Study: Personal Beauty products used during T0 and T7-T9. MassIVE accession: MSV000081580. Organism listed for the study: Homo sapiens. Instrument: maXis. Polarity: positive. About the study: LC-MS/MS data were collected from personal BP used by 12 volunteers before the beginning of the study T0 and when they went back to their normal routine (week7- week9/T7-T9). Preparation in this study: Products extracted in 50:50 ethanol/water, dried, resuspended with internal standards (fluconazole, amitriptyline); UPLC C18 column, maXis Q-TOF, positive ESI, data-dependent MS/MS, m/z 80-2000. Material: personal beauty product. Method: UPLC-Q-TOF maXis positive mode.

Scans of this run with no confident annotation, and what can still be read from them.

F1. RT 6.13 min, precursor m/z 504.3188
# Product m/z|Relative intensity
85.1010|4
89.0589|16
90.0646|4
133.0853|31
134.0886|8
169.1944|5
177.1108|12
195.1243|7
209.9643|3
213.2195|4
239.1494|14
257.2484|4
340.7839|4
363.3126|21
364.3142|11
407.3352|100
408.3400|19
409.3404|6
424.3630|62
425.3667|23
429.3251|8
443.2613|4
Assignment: Tentatively C12-alkyl-5-ethoxy-sulfate, CCCCCCCCCCCCOCCOCCOCCOCCOCCOS(=O)(=O)O or a related isomer (C22H46O9S, [M+NH4]+).
Peak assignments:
89.0589 C4H9O2+
133.0853 C6H13O3+
169.1944 C12H25+
177.1108 C8H17O4+
195.1243 C8H19O5+
239.1494 C10H23O6+
257.2484 C16H33O2+
363.3126 C20H43O5+ loss of C2H7NO4S
407.3352 C22H47O6+ loss of H3NO3S
Chance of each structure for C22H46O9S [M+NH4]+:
C12-alkyl-5-ethoxy-sulfate, CCCCCCCCCCCCOCCOCCOCCOCCOCCOS(=O)(=O)O (0.60)
other (0.40)

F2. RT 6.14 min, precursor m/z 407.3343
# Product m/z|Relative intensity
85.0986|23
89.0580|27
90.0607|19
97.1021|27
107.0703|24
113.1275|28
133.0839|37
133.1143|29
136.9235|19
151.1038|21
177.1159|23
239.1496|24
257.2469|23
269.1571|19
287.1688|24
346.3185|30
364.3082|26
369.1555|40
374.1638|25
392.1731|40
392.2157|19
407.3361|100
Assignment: The ion is C22H47O6+. This scan alone may not settle the call. Some main peaks are unassigned, so the spectrum may be mixed.

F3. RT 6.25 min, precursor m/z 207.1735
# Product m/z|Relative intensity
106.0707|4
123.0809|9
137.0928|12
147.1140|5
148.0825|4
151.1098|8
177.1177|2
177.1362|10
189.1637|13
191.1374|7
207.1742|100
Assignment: [M+H]+ of C14H22O; best candidate, uncertain: Cashmeran, CC1C(C)(C)C2=C(C(=O)CCC2)C1(C)C.

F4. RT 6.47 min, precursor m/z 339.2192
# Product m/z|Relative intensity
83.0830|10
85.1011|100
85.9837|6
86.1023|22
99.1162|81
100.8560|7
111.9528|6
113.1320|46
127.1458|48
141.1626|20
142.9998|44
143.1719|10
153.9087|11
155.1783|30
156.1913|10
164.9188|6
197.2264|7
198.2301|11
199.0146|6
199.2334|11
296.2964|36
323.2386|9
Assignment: Small ions: 155.1783 C11H23+, 141.1626 C10H21+, 113.1320 C8H17+, 99.1162 C7H15+, 85.1011 C6H13+.

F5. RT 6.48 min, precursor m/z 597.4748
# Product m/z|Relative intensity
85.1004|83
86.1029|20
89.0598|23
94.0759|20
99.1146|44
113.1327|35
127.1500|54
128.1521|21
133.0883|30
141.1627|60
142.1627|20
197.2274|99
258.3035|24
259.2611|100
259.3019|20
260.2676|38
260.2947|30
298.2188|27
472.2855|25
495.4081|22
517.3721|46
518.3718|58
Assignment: Best ion formula, uncertain: C35H65O7+. This scan alone may not settle the call. Some main peaks are unassigned, so the spectrum may be mixed.

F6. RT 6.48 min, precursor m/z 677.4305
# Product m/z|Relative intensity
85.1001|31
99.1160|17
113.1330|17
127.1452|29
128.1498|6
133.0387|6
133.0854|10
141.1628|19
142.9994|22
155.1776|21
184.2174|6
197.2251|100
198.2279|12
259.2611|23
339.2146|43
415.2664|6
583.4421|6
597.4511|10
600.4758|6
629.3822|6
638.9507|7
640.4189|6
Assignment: Small ions: 141.1628 C10H21+, 113.1330 C8H17+, 99.1160 C7H15+, 85.1001 C6H13+.

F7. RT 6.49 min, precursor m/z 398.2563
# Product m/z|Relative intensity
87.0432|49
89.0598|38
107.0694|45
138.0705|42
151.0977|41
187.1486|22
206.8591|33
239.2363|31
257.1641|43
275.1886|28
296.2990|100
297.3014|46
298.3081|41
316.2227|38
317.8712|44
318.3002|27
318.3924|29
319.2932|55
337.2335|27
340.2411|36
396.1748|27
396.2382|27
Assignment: Neutral losses: SO3 to 318.3002. Small ions: 107.0694 C4H11O3+, 89.0598 C4H9O2+, 87.0432 C4H7O2+. Possible markers: 89.0598 (polyethylene glycol unit).

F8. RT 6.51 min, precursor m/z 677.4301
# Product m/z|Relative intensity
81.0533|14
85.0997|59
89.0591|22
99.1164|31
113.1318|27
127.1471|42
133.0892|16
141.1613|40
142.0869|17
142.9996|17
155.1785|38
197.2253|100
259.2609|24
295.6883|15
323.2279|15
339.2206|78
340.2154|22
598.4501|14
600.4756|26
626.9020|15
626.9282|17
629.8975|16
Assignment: The ion at 339.2206 would be the monomer if this is a proton-bound dimer. Small ions: 155.1785 C11H23+, 127.1471 C9H19+, 113.1318 C8H17+, 99.1164 C7H15+, 89.0591 C4H9O2+, 85.0997 C6H13+. Possible markers: 89.0591 (polyethylene glycol unit).

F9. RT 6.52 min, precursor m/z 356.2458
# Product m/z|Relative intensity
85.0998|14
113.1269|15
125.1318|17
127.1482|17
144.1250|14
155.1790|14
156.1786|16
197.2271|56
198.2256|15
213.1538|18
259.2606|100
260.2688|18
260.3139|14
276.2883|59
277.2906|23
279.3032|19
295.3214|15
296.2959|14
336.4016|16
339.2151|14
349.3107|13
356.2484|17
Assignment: Neutral losses: SO3 to 276.2883. Small ions: 155.1790 C11H23+, 127.1482 C9H19+, 125.1318 C9H17+, 85.0998 C6H13+.

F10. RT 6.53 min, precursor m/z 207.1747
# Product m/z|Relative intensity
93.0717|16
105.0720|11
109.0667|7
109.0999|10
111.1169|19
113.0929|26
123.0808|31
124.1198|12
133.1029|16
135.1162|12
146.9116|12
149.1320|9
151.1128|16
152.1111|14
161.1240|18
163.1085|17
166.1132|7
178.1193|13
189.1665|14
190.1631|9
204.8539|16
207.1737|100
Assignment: C14H23O+; most likely C14H22O as [M+H]+. No structure assigned.

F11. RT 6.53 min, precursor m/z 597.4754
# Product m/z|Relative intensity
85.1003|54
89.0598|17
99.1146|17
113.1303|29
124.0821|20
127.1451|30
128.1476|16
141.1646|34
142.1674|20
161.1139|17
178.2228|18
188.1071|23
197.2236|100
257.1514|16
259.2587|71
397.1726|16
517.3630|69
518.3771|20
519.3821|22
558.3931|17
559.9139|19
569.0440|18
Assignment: Best ion formula, uncertain: C35H65O7+. This scan alone may not settle the call. Some main peaks are unassigned, so the spectrum may be mixed.

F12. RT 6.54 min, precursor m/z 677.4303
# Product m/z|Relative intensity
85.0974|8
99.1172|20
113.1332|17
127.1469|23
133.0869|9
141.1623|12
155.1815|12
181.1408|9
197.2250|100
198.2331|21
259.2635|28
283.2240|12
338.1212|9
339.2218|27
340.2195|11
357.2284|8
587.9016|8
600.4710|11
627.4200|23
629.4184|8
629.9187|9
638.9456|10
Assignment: Small ions: 141.1623 C10H21+, 127.1469 C9H19+, 113.1332 C8H17+, 99.1172 C7H15+.

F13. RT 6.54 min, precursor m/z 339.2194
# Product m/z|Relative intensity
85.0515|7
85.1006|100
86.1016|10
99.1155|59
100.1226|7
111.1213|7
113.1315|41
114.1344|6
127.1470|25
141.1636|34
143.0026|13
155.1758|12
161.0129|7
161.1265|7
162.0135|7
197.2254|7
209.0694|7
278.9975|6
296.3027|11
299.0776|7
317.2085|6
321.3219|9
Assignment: Small ions: 141.1636 C10H21+, 127.1470 C9H19+, 113.1315 C8H17+, 99.1155 C7H15+, 85.1006 C6H13+. Ranked ion formulas (unconfirmed): C20H27N4O+, score 0.09.

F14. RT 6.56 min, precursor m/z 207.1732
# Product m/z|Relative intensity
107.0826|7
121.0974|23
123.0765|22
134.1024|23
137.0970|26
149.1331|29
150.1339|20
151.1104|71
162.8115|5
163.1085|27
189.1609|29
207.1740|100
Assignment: Best ion formula, uncertain: C14H23O+.

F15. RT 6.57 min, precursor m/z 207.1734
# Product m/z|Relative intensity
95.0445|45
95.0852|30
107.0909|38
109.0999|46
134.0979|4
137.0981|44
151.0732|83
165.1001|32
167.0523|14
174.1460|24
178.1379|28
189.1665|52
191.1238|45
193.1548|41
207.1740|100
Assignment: The ion is C14H23O+. This scan alone may not settle the call. Some main peaks are unassigned, so the spectrum may be mixed.

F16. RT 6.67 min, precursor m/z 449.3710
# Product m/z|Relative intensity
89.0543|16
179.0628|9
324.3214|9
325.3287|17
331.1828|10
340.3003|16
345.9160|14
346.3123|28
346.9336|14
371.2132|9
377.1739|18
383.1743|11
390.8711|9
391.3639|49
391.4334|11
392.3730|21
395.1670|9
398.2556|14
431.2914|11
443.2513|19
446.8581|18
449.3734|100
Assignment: Best ion formula, uncertain: C25H50N2NaO3+. This scan alone may not settle the call.

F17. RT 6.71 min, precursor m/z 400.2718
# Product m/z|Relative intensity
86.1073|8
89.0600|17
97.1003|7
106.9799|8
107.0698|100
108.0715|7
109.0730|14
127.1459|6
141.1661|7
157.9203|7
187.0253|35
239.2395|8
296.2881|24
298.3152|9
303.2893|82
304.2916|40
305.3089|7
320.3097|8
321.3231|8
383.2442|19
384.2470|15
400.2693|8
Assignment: C18H42NO6S+; most likely C18H38O6S as [M+NH4]+. No structure assigned. Likely class: Organic sulfuric acids and derivatives.
Peak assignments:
89.0600 C4H9O2+
97.1003 C7H13+
106.9799 C2H3O3S+
107.0698 C4H11O3+
187.0253 C4H11O6S+
303.2893 C18H39O3+ loss of H3NO3S
383.2442 C18H39O6S+ loss of NH3
400.2693 C18H42NO6S+ precursor
Chance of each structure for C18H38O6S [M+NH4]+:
2-(2-tetradecoxyethoxy)ethyl hydrogen sulfate, CCCCCCCCCCCCCCOCCOCCOS(=O)(=O)O (0.51)
other (0.49)

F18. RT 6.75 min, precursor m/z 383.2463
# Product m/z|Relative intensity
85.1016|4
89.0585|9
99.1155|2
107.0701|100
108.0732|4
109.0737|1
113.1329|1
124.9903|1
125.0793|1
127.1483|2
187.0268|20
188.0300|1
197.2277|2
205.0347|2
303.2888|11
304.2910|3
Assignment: [M+H]+ of C18H38O6S; probably 2-(2-tetradecoxyethoxy)ethyl hydrogen sulfate, CCCCCCCCCCCCCCOCCOCCOS(=O)(=O)O or a near isomer. Likely class: Organic sulfuric acids and derivatives.
Peak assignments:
89.0585 C4H9O2+
107.0701 C4H11O3+
187.0268 C4H11O6S+ loss of C14H28
303.2888 C18H39O3+ loss of SO3
Chance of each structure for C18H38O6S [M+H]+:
2-(2-tetradecoxyethoxy)ethyl hydrogen sulfate, CCCCCCCCCCCCCCOCCOCCOS(=O)(=O)O (0.75)
other (0.25)

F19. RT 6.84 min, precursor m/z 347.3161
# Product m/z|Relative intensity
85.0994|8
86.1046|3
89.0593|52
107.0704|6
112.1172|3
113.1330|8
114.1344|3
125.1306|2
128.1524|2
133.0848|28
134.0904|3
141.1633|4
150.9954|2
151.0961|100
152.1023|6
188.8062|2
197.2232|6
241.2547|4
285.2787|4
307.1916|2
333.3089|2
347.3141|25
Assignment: Tentatively 2-[2-(2-tetradecoxyethoxy)ethoxy]ethanol, CCCCCCCCCCCCCCOCCOCCOCCO or a related isomer (C20H42O4, [M+H]+). Likely class: Organooxygen compounds.
Peak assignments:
107.0704 C4H11O3+
113.1330 C8H17+
141.1633 C10H21+
151.0961 C6H15O4+ loss of C14H28
347.3141 C20H43O4+ precursor
Chance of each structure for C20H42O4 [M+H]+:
2-[2-(2-tetradecoxyethoxy)ethoxy]ethanol, CCCCCCCCCCCCCCOCCOCCOCCO (0.46)
other (0.54)

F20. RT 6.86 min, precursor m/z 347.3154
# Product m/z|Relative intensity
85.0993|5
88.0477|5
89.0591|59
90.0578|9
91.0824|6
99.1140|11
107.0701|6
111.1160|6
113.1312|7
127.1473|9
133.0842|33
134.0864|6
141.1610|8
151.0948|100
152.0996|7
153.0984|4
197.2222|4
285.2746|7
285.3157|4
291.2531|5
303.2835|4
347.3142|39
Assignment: The ion is C20H43O4+. This scan alone may not settle the call. Some main peaks are unassigned, so the spectrum may be mixed.

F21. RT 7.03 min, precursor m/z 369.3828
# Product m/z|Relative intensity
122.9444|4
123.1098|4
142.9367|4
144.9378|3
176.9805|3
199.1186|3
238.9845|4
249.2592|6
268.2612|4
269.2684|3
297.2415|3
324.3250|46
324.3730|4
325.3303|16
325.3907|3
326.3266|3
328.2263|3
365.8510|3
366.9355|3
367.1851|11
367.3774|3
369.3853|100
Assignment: [M+H]+ of C23H48N2O; probably Stearamidopropyl dimethylamine, CCCCCCCCCCCCCCCCCC(=O)NCCCN(C)C or a near isomer. This scan alone may not settle the call.
Peak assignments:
268.2612 C17H34NO+ loss of C6H15N
324.3250 C21H42NO+ loss of C2H7N
369.3853 C23H49N2O+ precursor
Chance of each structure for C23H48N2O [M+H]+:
Stearamidopropyl dimethylamine, CCCCCCCCCCCCCCCCCC(=O)NCCCN(C)C (0.76)
other (0.24)

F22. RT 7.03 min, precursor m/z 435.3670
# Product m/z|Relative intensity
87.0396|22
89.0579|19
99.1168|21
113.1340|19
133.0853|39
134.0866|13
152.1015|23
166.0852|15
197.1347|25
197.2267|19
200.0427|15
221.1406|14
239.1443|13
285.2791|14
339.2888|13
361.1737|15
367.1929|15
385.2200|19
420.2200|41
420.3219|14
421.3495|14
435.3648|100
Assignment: Best ion formula, uncertain: C24H51O6+. This scan alone may not settle the call. Some main peaks are unassigned, so the spectrum may be mixed.
